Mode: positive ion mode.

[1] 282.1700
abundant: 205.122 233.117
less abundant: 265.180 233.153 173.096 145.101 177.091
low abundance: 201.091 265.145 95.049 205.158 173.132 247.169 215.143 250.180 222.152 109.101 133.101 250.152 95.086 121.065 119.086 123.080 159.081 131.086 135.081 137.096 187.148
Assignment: Ion C15H24NO4+, likely [M+NH4]+ of C15H20O4; structure open. Retention time: 9.8 min.
Candidates for C15H20O4 [M+NH4]+, with the chance of each: COC(=O)C(C)Cc1ccc(C(C)C(=O)OC)cc1: 52% | other: 48%
Fragment ions: 95.049 C6H7O+ | 95.086 C7H11+ | 109.101 C8H13+ | 119.086 C9H11+ | 121.065 C8H9O+ | 123.080 C8H11O+ | 131.086 C10H11+ | 133.101 C10H13+ | 145.101 C11H13+ | 173.096 C12H13O+ | 173.132 C13H17+ | 177.091 C11H13O2+ | 201.091 C13H13O2+ loss of C2H11NO2 | 205.122 C13H17O2+ loss of C2H7NO2 | 205.158 C14H21O+ loss of CH3NO3 | 233.117 C14H17O3+ loss of CH7NO

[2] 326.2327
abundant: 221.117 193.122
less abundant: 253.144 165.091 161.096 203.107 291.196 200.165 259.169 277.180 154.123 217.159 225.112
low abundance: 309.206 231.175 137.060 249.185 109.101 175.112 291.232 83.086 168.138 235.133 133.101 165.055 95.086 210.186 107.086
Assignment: Composition C18H32NO4+; not identified further. Retention time: 10.6 min.
Fragment ions: 83.086 C6H11+ | 95.086 C7H11+ | 107.086 C8H11+ | 109.101 C8H13+ | 133.101 C10H13+ | 137.060 C8H9O2+ | 154.123 C9H16NO+ | 161.096 C11H13O+ | 165.055 C9H9O3+ | 165.091 C10H13O2+ | 168.138 C10H18NO+ | 175.112 C12H15O+ | 193.122 C12H17O2+ | 200.165 C11H22NO2+ | 210.186 C13H24NO+ | 217.159 C15H21O+ | 225.112 C12H17O4+ | 231.175 C16H23O+ loss of C2H9NO3 | 249.185 C16H25O2+ loss of C2H7NO2 | 253.144 C14H21O4+ loss of C4H11N | 259.169 C17H23O2+ loss of CH9NO2 | 277.180 C17H25O3+ loss of CH7NO | 291.196 C18H27O3+ loss of H2O + NH3 | 309.206 C18H29O4+ loss of NH3

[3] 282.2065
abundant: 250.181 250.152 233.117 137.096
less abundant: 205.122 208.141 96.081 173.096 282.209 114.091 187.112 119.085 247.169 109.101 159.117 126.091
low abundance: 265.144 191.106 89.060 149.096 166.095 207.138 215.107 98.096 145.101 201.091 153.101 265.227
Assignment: Ion formula probably C16H28NO3+. Retention time: 9.7 min.
Fragment ions: 96.081 C6H10N+ | 98.096 C6H12N+ | 109.101 C8H13+ | 114.091 C6H12NO+ | 119.085 C9H11+ | 126.091 C7H12NO+ | 137.096 C9H13O+ | 145.101 C11H13+ | 149.096 C10H13O+ | 187.112 C13H15O+ loss of C3H13NO2 | 205.122 C13H17O2+ loss of C3H11NO | 207.138 C13H19O2+ loss of C3H9NO | 247.169 C16H23O2+ loss of H2O + NH3 | 250.181 C15H24NO2+ loss of CH4O | 282.209 C16H28NO3+ precursor

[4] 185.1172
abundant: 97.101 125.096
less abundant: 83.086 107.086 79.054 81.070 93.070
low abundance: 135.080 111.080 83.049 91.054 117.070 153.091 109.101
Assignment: Tentatively COC(=O)CCCCCCCC(=O)O (C10H18O4, [M+H-H2O]+). Retention time: 9.4 min.
Candidates for C10H18O4 [M+H-H2O]+, with the chance of each: COC(=O)CCCCCCCC(=O)O: 60% | Sebacic acid, O=C(O)CCCCCCCCC(=O)O: 6% | other: 34%
Fragment ions: 79.054 C6H7+ | 81.070 C6H9+ | 83.086 C6H11+ | 93.070 C7H9+ loss of C3H8O3 | 97.101 C7H13+ loss of C3H4O3 | 107.086 C8H11+ loss of C2H6O3 | 111.080 C7H11O+ loss of C3H6O2 | 125.096 C8H13O+ loss of C2H4O2 | 135.080 C9H11O+ loss of CH6O2

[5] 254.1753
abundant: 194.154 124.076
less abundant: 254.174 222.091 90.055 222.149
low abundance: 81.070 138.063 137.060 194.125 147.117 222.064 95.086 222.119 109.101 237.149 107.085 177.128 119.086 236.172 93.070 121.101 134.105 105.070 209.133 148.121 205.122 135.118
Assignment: Ion C14H24NO3+, likely [M+H]+ of C14H23NO3; structure open. Retention time: 9.3 min.
Fragment ions: 81.070 C6H9+ | 90.055 C3H8NO2+ | 95.086 C7H11+ | 124.076 C7H10NO+ | 137.060 C8H9O2+ | 147.117 C11H15+ | 194.154 C12H20NO+ loss of C2H4O2 | 222.149 C13H20NO2+ loss of CH4O | 254.174 C14H24NO3+ precursor

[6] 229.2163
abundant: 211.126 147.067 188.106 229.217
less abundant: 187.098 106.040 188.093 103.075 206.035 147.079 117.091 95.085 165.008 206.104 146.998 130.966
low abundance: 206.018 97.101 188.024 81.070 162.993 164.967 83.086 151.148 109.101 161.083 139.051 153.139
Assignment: Ion formula probably C14H29O2+. Some main peaks are unassigned, so the spectrum may be mixed. Retention time: 11.5 min.

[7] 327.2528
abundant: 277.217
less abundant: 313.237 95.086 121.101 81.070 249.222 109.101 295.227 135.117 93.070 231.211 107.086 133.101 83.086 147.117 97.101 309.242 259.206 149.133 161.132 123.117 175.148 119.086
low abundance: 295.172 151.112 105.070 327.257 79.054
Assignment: Ion C19H35O4+, likely [M+H]+ of C19H34O4; structure open. Likely class: Fatty Acyls. Retention time: 10.9 min.
Fragment ions: 79.054 C6H7+ | 81.070 C6H9+ | 83.086 C6H11+ | 93.070 C7H9+ | 95.086 C7H11+ | 97.101 C7H13+ | 105.070 C8H9+ | 107.086 C8H11+ | 109.101 C8H13+ | 119.086 C9H11+ | 121.101 C9H13+ | 123.117 C9H15+ | 133.101 C10H13+ | 135.117 C10H15+ | 147.117 C11H15+ | 149.133 C11H17+ | 151.112 C10H15O+ | 161.132 C12H17+ | 175.148 C13H19+ | 231.211 C17H27+ loss of C2H8O4 | 249.222 C17H29O+ loss of C2H6O3 | 259.206 C18H27O+ loss of CH8O3 | 277.217 C18H29O2+ loss of CH6O2 | 295.227 C18H31O3+ loss of CH4O | 309.242 C19H33O3+ loss of H2O | 313.237 C18H33O4+ loss of CH2 | 327.257 C19H35O4+ precursor

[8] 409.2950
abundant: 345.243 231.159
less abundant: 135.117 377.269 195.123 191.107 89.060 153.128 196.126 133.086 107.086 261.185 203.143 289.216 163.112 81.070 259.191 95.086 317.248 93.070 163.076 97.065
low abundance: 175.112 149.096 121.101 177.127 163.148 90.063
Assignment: Ion C24H41O5+, likely [M+H]+ of C24H40O5; structure open. Retention time: 11.4 min.
Fragment ions: 81.070 C6H9+ | 93.070 C7H9+ | 95.086 C7H11+ | 97.065 C6H9O+ | 107.086 C8H11+ | 121.101 C9H13+ | 135.117 C10H15+ | 149.096 C10H13O+ | 153.128 C10H17O+ | 163.076 C10H11O2+ | 163.112 C11H15O+ | 163.148 C12H19+ | 175.112 C12H15O+ | 177.127 C12H17O+ | 191.107 C12H15O2+ | 195.123 C8H19O5+ | 203.143 C14H19O+ | 231.159 C12H23O4+ | 259.191 C14H27O4+ | 261.185 C17H25O2+ | 289.216 C19H29O2+ | 317.248 C21H33O2+ loss of C3H8O3 | 345.243 C22H33O3+ loss of C2H8O2 | 377.269 C23H37O4+ loss of CH4O

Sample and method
Acquired on: Q Exactive
Study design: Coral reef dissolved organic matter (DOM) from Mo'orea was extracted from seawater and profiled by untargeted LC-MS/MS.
This injection: method: Q Exactive LC-MS/MS, PPL extract; run type: standard
Project: Experimental and Environmental Metabolomics of Coral Reef DOM from Moorea, Polynesia (2019)
MassIVE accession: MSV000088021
